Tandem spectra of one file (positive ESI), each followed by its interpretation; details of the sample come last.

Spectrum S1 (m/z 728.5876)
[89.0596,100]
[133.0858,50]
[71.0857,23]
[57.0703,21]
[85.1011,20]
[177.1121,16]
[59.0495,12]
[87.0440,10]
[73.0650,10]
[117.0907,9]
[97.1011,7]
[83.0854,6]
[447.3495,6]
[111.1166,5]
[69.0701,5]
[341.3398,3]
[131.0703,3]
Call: Tentatively CCCCCCCCCCCCCCCCCCOCCOCCOCCOCCOCCOCCOCCOCCOCCOCCO or a related isomer (C38H78O11, [M+NH4]+). Likely class: Organooxygen compounds. Eluted at 8.8 min.
Possible structures for C38H78O11 [M+NH4]+ (probability): CCCCCCCCCCCCCCCCCCOCCOCCOCCOCCOCCOCCOCCOCCOCCOCCO (69%); other (31%)
Peak assignments: 57.0703 C4H9+; 59.0495 C3H7O+; 69.0701 C5H9+; 71.0857 C5H11+; 73.0650 C4H9O+; 83.0854 C6H11+; 85.1011 C6H13+; 87.0440 C4H7O2+; 97.1011 C7H13+; 111.1166 C8H15+; 117.0907 C6H13O2+

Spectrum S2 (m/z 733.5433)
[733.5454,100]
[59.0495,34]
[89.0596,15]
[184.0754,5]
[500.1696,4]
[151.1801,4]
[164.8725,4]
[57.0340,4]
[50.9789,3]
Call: Tentatively CCCCCCCCCCCCCCCCCCOCCOCCOCCOCCOCCOCCOCCOCCOCCOCCO or a related isomer (C38H78O11, [M+Na]+). Likely class: Organooxygen compounds. Another ion of the same compound would help confirm this. Eluted at 8.8 min.
Peak assignments: 57.0340 C3H5O+; 59.0495 C3H7O+; 733.5454 C38H78NaO11+ precursor

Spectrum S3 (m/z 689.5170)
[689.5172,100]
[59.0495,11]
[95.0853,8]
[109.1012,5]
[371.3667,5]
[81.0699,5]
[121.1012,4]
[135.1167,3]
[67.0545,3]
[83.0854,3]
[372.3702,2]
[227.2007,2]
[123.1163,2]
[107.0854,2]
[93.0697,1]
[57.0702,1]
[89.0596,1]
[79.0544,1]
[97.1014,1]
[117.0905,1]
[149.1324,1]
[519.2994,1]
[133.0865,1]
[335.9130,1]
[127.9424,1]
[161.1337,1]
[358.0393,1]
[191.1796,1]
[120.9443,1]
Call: Tentatively CCCCCCCCCCCCOCC(C)OCC(C)OCC(C)OCC(C)OCC(C)OCC(C)OCCOCCOCCO or a related isomer (C36H74O10, [M+Na]+). Likely class: Organooxygen compounds. Another ion of the same compound would help confirm this. Eluted at 8.8 min.
Peak assignments: 57.0702 C4H9+; 59.0495 C3H7O+; 67.0545 C5H7+; 79.0544 C6H7+; 81.0699 C6H9+; 83.0854 C6H11+; 93.0697 C7H9+; 95.0853 C7H11+; 97.1014 C7H13+; 107.0854 C8H11+; 109.1012 C8H13+; 117.0905 C6H13O2+; 121.1012 C9H13+; 123.1163 C9H15+; 135.1167 C10H15+; 149.1324 C11H17+; 191.1796 C14H23+; 227.2007 C14H27O2+; 371.3667 C27H47+; 689.5172 C36H74NaO10+ precursor

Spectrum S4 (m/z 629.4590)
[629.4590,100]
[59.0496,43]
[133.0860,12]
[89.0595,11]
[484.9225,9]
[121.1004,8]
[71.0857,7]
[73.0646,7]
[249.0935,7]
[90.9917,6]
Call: Tentatively CCCCCCCCCCCCCCCCCC(=O)OCCOCCOCCOCCOCCOCCOCCOC or a related isomer (C33H66O9, [M+Na]+). Another ion of the same compound would help confirm this. Eluted at 8.8 min.
Peak assignments: 59.0496 C3H7O+; 71.0857 C5H11+; 73.0646 C4H9O+; 121.1004 C9H13+; 249.0935 C8H18NaO7+; 629.4590 C33H66NaO9+ precursor

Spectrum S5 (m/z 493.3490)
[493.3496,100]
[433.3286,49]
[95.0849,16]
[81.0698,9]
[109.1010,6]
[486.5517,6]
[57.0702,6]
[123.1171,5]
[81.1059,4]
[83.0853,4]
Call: C27H50NaO6+; most likely C27H50O6 as [M+Na]+. No structure assigned. Likely class: Glycerolipids. Eluted at 8.8 min.
Peak assignments: 57.0702 C4H9+; 81.0698 C6H9+; 83.0853 C6H11+; 95.0849 C7H11+; 109.1010 C8H13+; 123.1171 C9H15+; 433.3286 C25H46NaO4+ loss of C2H4O2; 493.3496 C27H50NaO6+ precursor

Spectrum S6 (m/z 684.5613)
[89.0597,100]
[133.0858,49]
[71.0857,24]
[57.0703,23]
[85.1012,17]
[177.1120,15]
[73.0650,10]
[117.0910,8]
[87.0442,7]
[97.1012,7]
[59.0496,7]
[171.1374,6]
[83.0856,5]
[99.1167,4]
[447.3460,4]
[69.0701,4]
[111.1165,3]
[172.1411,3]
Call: Tentatively CCCCCCCCCCCCCCCCCCOCCOCCOCCOCCOCCOCCOCCOCCOCCO or a related isomer (C36H74O10, [M+NH4]+). Likely class: Organooxygen compounds. Eluted at 8.8 min.
Possible structures for C36H74O10 [M+NH4]+ (probability): CCCCCCCCCCCCCCCCCCOCCOCCOCCOCCOCCOCCOCCOCCOCCO (55%); other (45%)
Peak assignments: 57.0703 C4H9+; 59.0496 C3H7O+; 71.0857 C5H11+; 73.0650 C4H9O+; 83.0856 C6H11+; 85.1012 C6H13+; 87.0442 C4H7O2+; 97.1012 C7H13+; 99.1167 C7H15+; 117.0910 C6H13O2+; 171.1374 C10H19O2+

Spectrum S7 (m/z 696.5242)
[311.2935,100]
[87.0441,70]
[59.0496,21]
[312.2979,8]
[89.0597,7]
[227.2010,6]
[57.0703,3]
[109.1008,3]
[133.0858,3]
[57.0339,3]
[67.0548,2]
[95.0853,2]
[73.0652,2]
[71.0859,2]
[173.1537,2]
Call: Tentatively CCCCCCCCCCCCCCCCCC(=O)OCCOCCOCCOCCOCCOCCOCCOCCOC(C)=O or a related isomer (C36H70O11, [M+NH4]+). Likely class: Fatty Acyls. Eluted at 8.8 min.
Possible structures for C36H70O11 [M+NH4]+ (probability): CCCCCCCCCCCCCCCCCC(=O)OCCOCCOCCOCCOCCOCCOCCOCCOC(C)=O (34%); CCCCCCCCCCCCCCCCCC(=O)OCCOCCOCCOCCOCCOCCOCCOCCC(=O)OC (27%); other (39%)
Peak assignments: 59.0496 C3H7O+; 87.0441 C4H7O2+; 89.0597 C4H9O2+; 227.2010 C14H27O2+; 311.2935 C20H39O2+

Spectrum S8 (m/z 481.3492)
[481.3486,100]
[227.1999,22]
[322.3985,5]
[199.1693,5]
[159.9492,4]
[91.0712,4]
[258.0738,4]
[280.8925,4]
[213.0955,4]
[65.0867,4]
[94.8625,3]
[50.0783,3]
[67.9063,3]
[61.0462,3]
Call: Composition C26H50NaO6+; not identified further. Another ion of the same compound would help confirm this. Eluted at 8.9 min.

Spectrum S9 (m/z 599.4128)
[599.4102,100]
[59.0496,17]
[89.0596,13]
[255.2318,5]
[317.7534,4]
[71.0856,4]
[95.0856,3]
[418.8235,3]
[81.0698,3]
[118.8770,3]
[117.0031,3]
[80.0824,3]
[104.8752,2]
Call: Fragments with one fitting formula: 95.0856 C7H11+, 89.0596 C4H9O2+, 81.0698 C6H9+, 71.0856 C5H11+, 59.0496 C3H7O+. Ranked ion formulas (unconfirmed): C33H59O9+ (score 0.15, explains 60%). Eluted at 8.9 min.

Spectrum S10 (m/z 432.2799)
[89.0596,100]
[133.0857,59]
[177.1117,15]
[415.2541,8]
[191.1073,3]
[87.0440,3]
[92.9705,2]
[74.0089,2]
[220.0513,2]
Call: [M+NH4]+ of C18H38O10, probably Nonaethylene glycol, OCCOCCOCCOCCOCCOCCOCCOCCOCCO. Likely class: Organooxygen compounds. Eluted at 8.9 min.
Possible structures for C18H38O10 [M+NH4]+ (probability): Nonaethylene glycol, OCCOCCOCCOCCOCCOCCOCCOCCOCCO (87%); other (13%)
Peak assignments: 89.0596 C4H9O2+ from *CCOCCO; 177.1117 C8H17O4+ from *CCOCCOCCOCCO; 415.2541 C18H39O10+ loss of NH3

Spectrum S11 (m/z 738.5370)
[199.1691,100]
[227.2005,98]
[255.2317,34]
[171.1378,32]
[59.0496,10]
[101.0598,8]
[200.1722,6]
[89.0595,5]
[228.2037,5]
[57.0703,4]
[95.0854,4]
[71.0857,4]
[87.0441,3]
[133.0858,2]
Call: Ion formula probably C38H76NO12+. Eluted at 8.9 min.
Peak assignments: 57.0703 C4H9+; 59.0496 C3H7O+; 89.0595 C4H9O2+; 95.0854 C7H11+; 101.0598 C5H9O2+; 171.1378 C10H19O2+; 199.1691 C12H23O2+; 227.2005 C14H27O2+; 255.2317 C16H31O2+

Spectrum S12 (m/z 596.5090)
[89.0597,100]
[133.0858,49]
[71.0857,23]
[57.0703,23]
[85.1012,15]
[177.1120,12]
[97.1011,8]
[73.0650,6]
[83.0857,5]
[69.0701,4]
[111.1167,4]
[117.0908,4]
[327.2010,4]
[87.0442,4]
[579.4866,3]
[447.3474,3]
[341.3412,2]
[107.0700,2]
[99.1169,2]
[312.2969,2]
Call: Tentatively CCCCCCCCCCCCCCCCCCOCCOCCOCCOCCOCCOCCOCCO or a related isomer (C32H66O8, [M+NH4]+). Likely class: Organooxygen compounds. Eluted at 8.9 min.
Possible structures for C32H66O8 [M+NH4]+ (probability): CCCCCCCCCCCCCCCCCCOCCOCCOCCOCCOCCOCCOCCO (51%); other (49%)
Peak assignments: 57.0703 C4H9+; 69.0701 C5H9+; 71.0857 C5H11+; 73.0650 C4H9O+; 83.0857 C6H11+; 85.1012 C6H13+; 97.1011 C7H13+; 111.1167 C8H15+; 117.0908 C6H13O2+

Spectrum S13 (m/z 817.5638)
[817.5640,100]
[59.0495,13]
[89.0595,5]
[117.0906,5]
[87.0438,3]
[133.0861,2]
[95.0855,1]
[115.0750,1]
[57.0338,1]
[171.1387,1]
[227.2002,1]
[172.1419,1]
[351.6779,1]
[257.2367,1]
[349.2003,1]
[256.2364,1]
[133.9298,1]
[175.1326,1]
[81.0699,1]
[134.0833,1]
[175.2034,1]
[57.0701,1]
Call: Tentatively CCCCCCCCCCCC(=O)OCCOCCOCCOCCOCCOCCOCCOCCOCCOCCOC(=O)CCCCCCCCC or a related isomer (C42H82O13, [M+Na]+). This scan alone may not settle the call. Eluted at 8.9 min.
Possible structures for C42H82O13 [M+Na]+ (probability): CCCCCCCCCCCC(=O)OCCOCCOCCOCCOCCOCCOCCOCCOCCOCCOC(=O)CCCCCCCCC (59%); other (41%)
Peak assignments: 57.0338 C3H5O+; 57.0701 C4H9+; 59.0495 C3H7O+; 81.0699 C6H9+; 87.0438 C4H7O2+; 89.0595 C4H9O2+; 95.0855 C7H11+; 115.0750 C6H11O2+; 117.0906 C6H13O2+; 171.1387 C10H19O2+; 175.1326 C9H19O3+; 227.2002 C14H27O2+; 349.2003 C20H29O5+; 817.5640 C42H82NaO13+ precursor

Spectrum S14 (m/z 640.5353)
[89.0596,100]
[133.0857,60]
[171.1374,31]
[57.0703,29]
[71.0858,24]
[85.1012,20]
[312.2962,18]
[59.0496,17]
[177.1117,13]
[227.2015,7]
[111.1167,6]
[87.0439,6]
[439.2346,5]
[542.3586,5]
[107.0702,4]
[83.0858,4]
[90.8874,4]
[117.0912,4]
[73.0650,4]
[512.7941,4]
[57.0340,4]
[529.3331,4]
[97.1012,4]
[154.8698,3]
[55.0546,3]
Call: Tentatively CCCCCCCCCCCCCCCCCCOCCOCCOCCOCCOCCOCCOCCOCCO or a related isomer (C34H70O9, [M+NH4]+). Likely class: Organooxygen compounds. Eluted at 8.9 min.
Possible structures for C34H70O9 [M+NH4]+ (probability): CCCCCCCCCCCCCCCCCCOCCOCCOCCOCCOCCOCCOCCOCCO (59%); other (41%)
Peak assignments: 57.0703 C4H9+; 59.0496 C3H7O+; 71.0858 C5H11+; 83.0858 C6H11+; 85.1012 C6H13+; 87.0439 C4H7O2+; 107.0702 C4H11O3+; 111.1167 C8H15+; 171.1374 C10H19O2+; 227.2015 C14H27O2+

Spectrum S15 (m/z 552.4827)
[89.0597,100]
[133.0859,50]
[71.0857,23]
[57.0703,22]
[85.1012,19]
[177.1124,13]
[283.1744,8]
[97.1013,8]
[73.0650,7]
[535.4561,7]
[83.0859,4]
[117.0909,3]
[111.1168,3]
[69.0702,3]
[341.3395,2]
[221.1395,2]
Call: Tentatively CCCCCCCCCCCCCCCCCCOCCOCCOCCOCCOCCOCCO or a related isomer (C30H62O7, [M+NH4]+). Likely class: Organooxygen compounds. Eluted at 8.9 min.
Possible structures for C30H62O7 [M+NH4]+ (probability): CCCCCCCCCCCCCCCCCCOCCOCCOCCOCCOCCOCCO (67%); other (33%)
Peak assignments: 57.0703 C4H9+; 71.0857 C5H11+; 73.0650 C4H9O+; 83.0859 C6H11+; 85.1012 C6H13+; 97.1013 C7H13+; 283.1744 C12H27O7+; 535.4561 C30H63O7+ loss of NH3

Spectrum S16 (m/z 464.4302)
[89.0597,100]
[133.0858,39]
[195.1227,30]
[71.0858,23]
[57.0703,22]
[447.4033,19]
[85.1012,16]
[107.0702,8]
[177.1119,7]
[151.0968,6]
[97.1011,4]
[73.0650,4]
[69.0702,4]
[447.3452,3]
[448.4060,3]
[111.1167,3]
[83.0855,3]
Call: Tentatively 2-[2-[2-(2-octadecoxyethoxy)ethoxy]ethoxy]ethanol, CCCCCCCCCCCCCCCCCCOCCOCCOCCOCCO or a related isomer (C26H54O5, [M+NH4]+). Likely class: Organooxygen compounds. Eluted at 9.0 min.
Possible structures for C26H54O5 [M+NH4]+ (probability): 2-[2-[2-(2-octadecoxyethoxy)ethoxy]ethoxy]ethanol, CCCCCCCCCCCCCCCCCCOCCOCCOCCOCCO (68%); other (32%)
Peak assignments: 57.0703 C4H9+; 71.0858 C5H11+; 85.1012 C6H13+; 97.1011 C7H13+; 107.0702 C4H11O3+; 151.0968 C6H15O4+; 195.1227 C8H19O5+; 447.4033 C26H55O5+ loss of NH3

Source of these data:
Organism: Homo sapiens
Instrument: Q Exactive
Study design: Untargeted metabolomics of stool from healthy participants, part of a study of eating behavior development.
Clinical group: healthy
Material: stool
Method: C18 RP-UHPLC, Q Exactive, positive mode
Extract: ethanol-water (9:1)
Project: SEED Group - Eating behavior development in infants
